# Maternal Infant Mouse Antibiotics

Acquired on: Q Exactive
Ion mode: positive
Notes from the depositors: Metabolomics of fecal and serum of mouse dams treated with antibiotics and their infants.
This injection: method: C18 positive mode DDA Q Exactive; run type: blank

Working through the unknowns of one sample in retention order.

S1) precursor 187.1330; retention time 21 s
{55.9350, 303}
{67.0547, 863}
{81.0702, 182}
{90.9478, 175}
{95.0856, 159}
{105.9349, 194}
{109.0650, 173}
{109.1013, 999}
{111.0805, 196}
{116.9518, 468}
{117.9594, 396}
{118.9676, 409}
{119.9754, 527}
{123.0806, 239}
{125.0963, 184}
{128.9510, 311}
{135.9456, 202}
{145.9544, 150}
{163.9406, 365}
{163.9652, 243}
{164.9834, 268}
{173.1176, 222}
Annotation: Ion C10H19O3+, likely [M+H]+ of C10H18O3; structure open. Some main peaks are unassigned, so the spectrum may be mixed.

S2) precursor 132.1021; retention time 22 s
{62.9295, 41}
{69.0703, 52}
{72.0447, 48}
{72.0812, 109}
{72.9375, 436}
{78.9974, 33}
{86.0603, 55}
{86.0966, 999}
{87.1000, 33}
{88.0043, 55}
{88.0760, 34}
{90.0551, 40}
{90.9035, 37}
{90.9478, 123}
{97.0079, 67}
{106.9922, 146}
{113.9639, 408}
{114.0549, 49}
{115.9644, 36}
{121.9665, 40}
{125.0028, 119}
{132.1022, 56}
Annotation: Ion C6H14NO2+, likely [M+H]+ of C6H13NO2; structure open.

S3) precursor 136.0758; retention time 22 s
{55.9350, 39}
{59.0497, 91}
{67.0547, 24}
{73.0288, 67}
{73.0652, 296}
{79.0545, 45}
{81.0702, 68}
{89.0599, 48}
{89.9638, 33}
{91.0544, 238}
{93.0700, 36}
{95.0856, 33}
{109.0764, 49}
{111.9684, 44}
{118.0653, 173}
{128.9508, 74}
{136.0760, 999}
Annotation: Ion formula C8H10NO+; adduct and structure open.

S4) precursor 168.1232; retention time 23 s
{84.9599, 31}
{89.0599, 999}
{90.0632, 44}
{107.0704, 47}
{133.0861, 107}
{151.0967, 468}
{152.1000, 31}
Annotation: Likely Triethylene glycol, OCCOCCOCCO (C6H14O4, [M+NH4]+).
Chance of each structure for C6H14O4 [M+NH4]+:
  79% Triethylene glycol, OCCOCCOCCO
  21% something else
Annotated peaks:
  151.0967 C6H15O4+ (loss of NH3)
  133.0861 C6H13O3+ (loss of H2O + NH3)
  107.0704 C4H11O3+ from *OCCOCCO
  89.0599 C4H9O2+ from *CCOCCO

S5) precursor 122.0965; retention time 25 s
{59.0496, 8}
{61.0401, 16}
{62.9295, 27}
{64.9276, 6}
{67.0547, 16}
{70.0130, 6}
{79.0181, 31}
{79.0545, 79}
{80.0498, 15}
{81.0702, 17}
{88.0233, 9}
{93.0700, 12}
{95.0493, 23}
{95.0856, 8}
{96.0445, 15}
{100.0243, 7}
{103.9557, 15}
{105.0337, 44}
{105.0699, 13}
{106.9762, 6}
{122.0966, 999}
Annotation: Ion formula C8H12N+; adduct and structure open. A better scan would help confirm this.

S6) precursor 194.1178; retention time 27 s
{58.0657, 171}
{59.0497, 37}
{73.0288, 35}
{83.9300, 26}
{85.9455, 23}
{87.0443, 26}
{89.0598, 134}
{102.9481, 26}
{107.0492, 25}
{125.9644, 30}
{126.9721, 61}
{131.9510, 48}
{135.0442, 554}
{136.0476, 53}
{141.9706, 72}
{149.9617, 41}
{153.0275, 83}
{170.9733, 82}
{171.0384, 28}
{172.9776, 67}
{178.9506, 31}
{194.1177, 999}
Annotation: Ion formula probably C11H16NO2+.
Chance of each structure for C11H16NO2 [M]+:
  36% (3-carboxyphenyl)methyl-trimethylazanium, C[N+](C)(C)Cc1cccc(C(=O)O)c1
  5% (4-carboxyphenyl)methyl-trimethylazanium, C[N+](C)(C)Cc1ccc(C(=O)O)cc1
  59% something else
Annotated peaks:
  194.1177 C11H16NO2+ (precursor)
  135.0442 C8H7O2+ (loss of C3H9N)
  107.0492 C7H7O+ (loss of C4H9NO)
  87.0443 C4H7O2+
  73.0288 C3H5O2+
  59.0497 C3H7O+
  58.0657 C3H8N+

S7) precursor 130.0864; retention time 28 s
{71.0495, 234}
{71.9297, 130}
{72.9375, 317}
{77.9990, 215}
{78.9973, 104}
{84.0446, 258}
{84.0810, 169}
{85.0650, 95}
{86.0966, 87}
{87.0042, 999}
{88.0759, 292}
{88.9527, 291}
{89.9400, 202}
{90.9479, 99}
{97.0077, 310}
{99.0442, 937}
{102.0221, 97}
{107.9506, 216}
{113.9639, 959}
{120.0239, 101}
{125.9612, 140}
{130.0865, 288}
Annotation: Ion C6H12NO2+, likely [M+H]+ of C6H11NO2; structure open. Some main peaks are unassigned, so the spectrum may be mixed.

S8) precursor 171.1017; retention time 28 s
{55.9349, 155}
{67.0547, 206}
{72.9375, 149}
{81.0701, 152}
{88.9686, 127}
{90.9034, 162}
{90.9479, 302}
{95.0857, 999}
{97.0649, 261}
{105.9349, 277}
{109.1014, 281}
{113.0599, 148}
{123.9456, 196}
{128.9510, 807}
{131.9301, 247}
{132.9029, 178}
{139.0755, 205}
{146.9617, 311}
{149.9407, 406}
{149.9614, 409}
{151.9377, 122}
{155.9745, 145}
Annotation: Ion formula probably C9H15O3+. A better scan would help confirm this. Some main peaks are unassigned, so the spectrum may be mixed.
